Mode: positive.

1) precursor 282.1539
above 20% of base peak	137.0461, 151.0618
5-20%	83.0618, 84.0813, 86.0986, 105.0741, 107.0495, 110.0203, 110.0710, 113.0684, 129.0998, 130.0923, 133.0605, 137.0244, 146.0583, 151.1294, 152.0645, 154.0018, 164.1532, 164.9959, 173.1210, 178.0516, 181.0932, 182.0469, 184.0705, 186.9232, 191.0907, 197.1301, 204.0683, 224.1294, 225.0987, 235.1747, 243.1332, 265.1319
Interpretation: Small ions: 107.0495 C7H7O+, 84.0813 C5H10N+. RT = 76 s

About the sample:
Species: Mus musculus
Acquired on: maXis
Preparation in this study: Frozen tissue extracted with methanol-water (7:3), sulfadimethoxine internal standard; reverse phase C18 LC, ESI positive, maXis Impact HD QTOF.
Health: healthy
Extract: methanol-water (7:3)
Method: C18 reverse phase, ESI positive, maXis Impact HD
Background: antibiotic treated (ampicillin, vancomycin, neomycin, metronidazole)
Material: caecum
Treatment: gavage of Tyrosocholic acid
Dataset: Antibiotic Mice All Tissue
Tags: Antibiotics, Bile Acids, Mice tissue
Repository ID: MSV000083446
